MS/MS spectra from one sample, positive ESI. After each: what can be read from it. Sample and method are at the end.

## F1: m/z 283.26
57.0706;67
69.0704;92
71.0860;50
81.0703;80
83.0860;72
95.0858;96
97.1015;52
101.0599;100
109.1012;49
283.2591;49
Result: Low-mass fragments fit 83.0860 C6H11+, 81.0703 C6H9+, 71.0860 C5H11+, 69.0704 C5H9+, 57.0706 C4H9+. Elutes at 17.3 min.

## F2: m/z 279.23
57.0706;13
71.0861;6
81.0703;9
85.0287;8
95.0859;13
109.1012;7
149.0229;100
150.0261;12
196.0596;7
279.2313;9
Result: Low-mass fragments fit 109.1012 C8H13+, 71.0861 C5H11+, 57.0706 C4H9+. Elutes at 17.5 min.

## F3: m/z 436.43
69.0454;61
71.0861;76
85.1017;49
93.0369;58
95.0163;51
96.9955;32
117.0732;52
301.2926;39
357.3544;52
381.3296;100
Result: Low-mass fragments fit 85.1017 C6H13+, 71.0861 C5H11+, 69.0454 C3H5N2+. Elutes at 17.0 min.

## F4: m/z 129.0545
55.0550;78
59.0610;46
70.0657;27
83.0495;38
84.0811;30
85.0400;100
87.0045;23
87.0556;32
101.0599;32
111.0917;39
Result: Low-mass fragments fit 101.0599 C5H9O2+, 87.0556 C3H7N2O+, 85.0400 C3H5N2O+, 83.0495 C5H7O+, 59.0610 C2H7N2+, 55.0550 C4H7+. Elutes at 17.0 min.

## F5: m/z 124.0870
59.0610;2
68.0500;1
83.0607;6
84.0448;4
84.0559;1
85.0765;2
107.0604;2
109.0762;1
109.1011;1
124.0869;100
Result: Low-mass fragments fit 109.0762 C6H9N2+, 107.0604 C6H7N2+, 85.0765 C4H9N2+, 84.0559 C3H6N3+, 83.0607 C4H7N2+, 68.0500 C4H6N+, 59.0610 C2H7N2+. Elutes at 17.1 min.

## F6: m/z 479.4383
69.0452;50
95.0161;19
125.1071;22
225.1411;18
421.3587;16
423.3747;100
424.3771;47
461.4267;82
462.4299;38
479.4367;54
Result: Low-mass fragments fit 125.1071 C7H13N2+, 69.0452 C3H5N2+. Elutes at 17.1 min.

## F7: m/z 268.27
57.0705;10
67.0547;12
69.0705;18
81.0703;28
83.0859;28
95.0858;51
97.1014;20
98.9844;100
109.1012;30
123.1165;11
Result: Low-mass fragments fit 67.0547 C5H7+, 57.0705 C4H9+. Elutes at 17.4 min.

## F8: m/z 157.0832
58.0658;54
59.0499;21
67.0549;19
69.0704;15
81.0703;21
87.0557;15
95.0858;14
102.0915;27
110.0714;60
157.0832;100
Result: Low-mass fragments fit 110.0714 C5H8N3+, 87.0557 C3H7N2O+, 59.0499 C3H7O+. Elutes at 17.0 min.

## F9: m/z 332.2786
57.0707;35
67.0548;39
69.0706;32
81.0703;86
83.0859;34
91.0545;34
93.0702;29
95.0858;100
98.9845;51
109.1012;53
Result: Low-mass fragments fit 109.1012 C8H13+, 95.0858 C7H11+, 93.0702 C7H9+, 91.0545 C7H7+, 83.0859 C6H11+, 81.0703 C6H9+, 69.0706 C5H9+, 67.0548 C5H7+, 57.0707 C4H9+. Elutes at 17.4 min.

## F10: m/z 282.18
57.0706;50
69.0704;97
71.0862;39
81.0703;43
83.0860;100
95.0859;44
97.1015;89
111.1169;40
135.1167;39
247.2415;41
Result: Low-mass fragments fit 135.1167 C10H15+, 111.1169 C8H15+, 97.1015 C7H13+, 95.0859 C7H11+, 83.0860 C6H11+, 81.0703 C6H9+, 71.0862 C5H11+, 69.0704 C5H9+, 57.0706 C4H9+. Elutes at 16.9 min.

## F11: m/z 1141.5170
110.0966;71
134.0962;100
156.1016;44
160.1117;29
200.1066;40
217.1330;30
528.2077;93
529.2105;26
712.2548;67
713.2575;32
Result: Low-mass fragments fit 134.0962 C9H12N+, 110.0966 C7H12N+. Elutes at 17.2 min.

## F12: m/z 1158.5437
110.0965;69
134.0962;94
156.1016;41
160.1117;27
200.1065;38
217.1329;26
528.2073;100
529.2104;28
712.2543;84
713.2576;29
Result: Low-mass fragments fit 134.0962 C9H12N+, 110.0965 C7H12N+. Elutes at 17.2 min.

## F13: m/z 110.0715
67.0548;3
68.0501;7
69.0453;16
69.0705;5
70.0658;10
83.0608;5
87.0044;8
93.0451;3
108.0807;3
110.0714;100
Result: Low-mass fragments fit 93.0451 C5H5N2+, 83.0608 C4H7N2+, 69.0705 C5H9+, 69.0453 C3H5N2+, 68.0501 C4H6N+, 67.0548 C5H7+. Elutes at 17.1 min.

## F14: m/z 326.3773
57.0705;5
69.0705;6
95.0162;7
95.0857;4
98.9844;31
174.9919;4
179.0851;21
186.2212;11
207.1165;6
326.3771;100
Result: Low-mass fragments fit 95.0857 C7H11+, 69.0705 C5H9+, 57.0705 C4H9+. Elutes at 17.4 min.

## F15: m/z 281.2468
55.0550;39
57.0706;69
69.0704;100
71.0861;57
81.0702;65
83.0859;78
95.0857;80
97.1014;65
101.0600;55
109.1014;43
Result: Low-mass fragments fit 109.1014 C8H13+, 101.0600 C5H9O2+, 97.1014 C7H13+, 95.0857 C7H11+, 83.0859 C6H11+, 81.0702 C6H9+, 71.0861 C5H11+, 69.0704 C5H9+, 57.0706 C4H9+, 55.0550 C4H7+. Elutes at 17.5 min.

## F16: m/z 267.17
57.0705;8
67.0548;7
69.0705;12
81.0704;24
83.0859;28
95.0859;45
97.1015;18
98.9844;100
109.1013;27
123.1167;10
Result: Low-mass fragments fit 123.1167 C9H15+, 109.1013 C8H13+, 97.1015 C7H13+, 95.0859 C7H11+, 83.0859 C6H11+, 81.0704 C6H9+, 69.0705 C5H9+, 67.0548 C5H7+, 57.0705 C4H9+. Elutes at 17.2 min.

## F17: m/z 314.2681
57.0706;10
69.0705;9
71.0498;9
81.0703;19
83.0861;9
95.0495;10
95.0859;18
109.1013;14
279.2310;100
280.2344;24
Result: Low-mass fragments fit 109.1013 C8H13+, 95.0859 C7H11+, 95.0495 C6H7O+, 83.0861 C6H11+, 81.0703 C6H9+, 71.0498 C4H7O+, 69.0705 C5H9+, 57.0706 C4H9+. Elutes at 17.3 min.

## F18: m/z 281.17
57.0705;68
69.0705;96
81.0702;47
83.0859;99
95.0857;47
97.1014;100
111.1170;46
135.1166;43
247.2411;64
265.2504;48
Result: Low-mass fragments fit 111.1170 C8H15+, 97.1014 C7H13+, 95.0857 C7H11+, 83.0859 C6H11+, 81.0702 C6H9+, 69.0705 C5H9+, 57.0705 C4H9+. Elutes at 16.8 min.

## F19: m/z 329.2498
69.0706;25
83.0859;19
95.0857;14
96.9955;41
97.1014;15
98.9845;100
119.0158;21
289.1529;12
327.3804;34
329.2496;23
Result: Low-mass fragments fit 97.1014 C7H13+, 95.0857 C7H11+, 83.0859 C6H11+, 69.0706 C5H9+. Elutes at 17.3 min.

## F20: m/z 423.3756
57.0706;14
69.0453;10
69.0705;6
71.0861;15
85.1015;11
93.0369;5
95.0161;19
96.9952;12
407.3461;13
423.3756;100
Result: Low-mass fragments fit 85.1015 C6H13+, 71.0861 C5H11+, 69.0705 C5H9+, 69.0453 C3H5N2+, 57.0706 C4H9+. Elutes at 17.0 min.

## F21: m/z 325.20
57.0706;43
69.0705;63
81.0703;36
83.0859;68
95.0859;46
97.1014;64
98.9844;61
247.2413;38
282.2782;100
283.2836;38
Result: Low-mass fragments fit 97.1014 C7H13+, 95.0859 C7H11+, 83.0859 C6H11+, 81.0703 C6H9+, 69.0705 C5H9+, 57.0706 C4H9+. Elutes at 17.1 min.

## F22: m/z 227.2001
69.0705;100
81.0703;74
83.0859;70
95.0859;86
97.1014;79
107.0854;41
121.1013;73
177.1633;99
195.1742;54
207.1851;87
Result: Low-mass fragments fit 97.1014 C7H13+, 95.0859 C7H11+, 83.0859 C6H11+, 81.0703 C6H9+, 69.0705 C5H9+. Elutes at 17.2 min.

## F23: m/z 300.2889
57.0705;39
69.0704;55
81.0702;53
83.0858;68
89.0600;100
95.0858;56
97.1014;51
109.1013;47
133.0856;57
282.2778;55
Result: Low-mass fragments fit 97.1014 C7H13+, 95.0858 C7H11+, 89.0600 C4H9O2+, 83.0858 C6H11+, 81.0702 C6H9+, 69.0704 C5H9+, 57.0705 C4H9+. Elutes at 17.4 min.

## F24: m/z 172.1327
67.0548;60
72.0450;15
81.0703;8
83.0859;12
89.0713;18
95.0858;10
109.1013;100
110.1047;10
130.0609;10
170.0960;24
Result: Low-mass fragments fit 109.1013 C8H13+, 95.0858 C7H11+, 83.0859 C6H11+, 81.0703 C6H9+, 72.0450 C3H6NO+, 67.0548 C5H7+. Elutes at 16.9 min.

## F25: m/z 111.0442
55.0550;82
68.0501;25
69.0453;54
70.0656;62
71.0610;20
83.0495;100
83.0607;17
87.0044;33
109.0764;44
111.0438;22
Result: Low-mass fragments fit 83.0495 C5H7O+, 69.0453 C3H5N2+, 55.0550 C4H7+. Elutes at 16.8 min.

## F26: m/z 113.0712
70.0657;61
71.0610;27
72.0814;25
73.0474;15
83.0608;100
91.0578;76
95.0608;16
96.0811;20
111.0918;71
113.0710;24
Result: Low-mass fragments fit 95.0608 C5H7N2+, 83.0608 C4H7N2+, 71.0610 C3H7N2+, 70.0657 C4H8N+. Elutes at 17.3 min.

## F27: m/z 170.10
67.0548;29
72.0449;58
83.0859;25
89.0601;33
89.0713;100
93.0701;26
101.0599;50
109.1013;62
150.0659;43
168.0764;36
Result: Low-mass fragments fit 109.1013 C8H13+, 93.0701 C7H9+, 89.0713 C3H9N2O+, 83.0859 C6H11+, 67.0548 C5H7+. Elutes at 16.9 min.

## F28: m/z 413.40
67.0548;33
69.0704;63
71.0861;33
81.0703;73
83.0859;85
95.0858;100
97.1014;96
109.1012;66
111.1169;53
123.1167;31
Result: Low-mass fragments fit 123.1167 C9H15+, 111.1169 C8H15+, 109.1012 C8H13+, 97.1014 C7H13+, 95.0858 C7H11+, 83.0859 C6H11+, 81.0703 C6H9+, 71.0861 C5H11+, 69.0704 C5H9+, 67.0548 C5H7+. Elutes at 17.4 min.

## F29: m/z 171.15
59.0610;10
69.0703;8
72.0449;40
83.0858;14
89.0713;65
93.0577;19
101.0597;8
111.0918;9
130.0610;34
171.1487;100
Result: Low-mass fragments fit 111.0918 C6H11N2+, 89.0713 C3H9N2O+, 83.0858 C6H11+, 72.0449 C3H6NO+, 69.0703 C5H9+, 59.0610 C2H7N2+. Elutes at 17.5 min.

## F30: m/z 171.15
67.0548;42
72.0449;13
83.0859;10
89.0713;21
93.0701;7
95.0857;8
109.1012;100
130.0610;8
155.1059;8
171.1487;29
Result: Low-mass fragments fit 109.1012 C8H13+, 95.0857 C7H11+, 89.0713 C3H9N2O+, 83.0859 C6H11+, 72.0449 C3H6NO+, 67.0548 C5H7+. Elutes at 16.9 min.

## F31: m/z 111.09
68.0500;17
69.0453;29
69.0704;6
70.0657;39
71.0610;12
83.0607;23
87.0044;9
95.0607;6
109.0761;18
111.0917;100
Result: Low-mass fragments fit 109.0761 C6H9N2+. Elutes at 17.5 min.

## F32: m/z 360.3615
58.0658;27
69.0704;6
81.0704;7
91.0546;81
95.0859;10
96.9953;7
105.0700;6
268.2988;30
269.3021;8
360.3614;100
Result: Low-mass fragments fit 105.0700 C8H9+, 95.0859 C7H11+, 91.0546 C7H7+, 81.0704 C6H9+, 69.0704 C5H9+, 58.0658 C3H8N+. Elutes at 17.4 min.

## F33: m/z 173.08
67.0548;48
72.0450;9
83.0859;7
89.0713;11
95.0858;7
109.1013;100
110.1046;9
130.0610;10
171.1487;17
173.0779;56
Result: Low-mass fragments fit 95.0858 C7H11+, 83.0859 C6H11+, 67.0548 C5H7+. Elutes at 17.0 min.

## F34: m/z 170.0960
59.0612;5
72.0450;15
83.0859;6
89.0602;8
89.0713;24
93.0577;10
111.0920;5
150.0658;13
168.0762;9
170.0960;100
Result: No annotation. Elutes at 17.3 min.

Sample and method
Species: Streptomyces griseoflavus
Mass spectrometer: Q Exactive
Preparation in this study: LC-purified hormaomycin analysed on a Q Exactive mass spectrometer.
Sample metadata: material: hormaomycin (LC purified); strain: W384; run type: standard; method: Q Exactive
Data set: hormaomycin (Streptomyces griseoflavus W384)
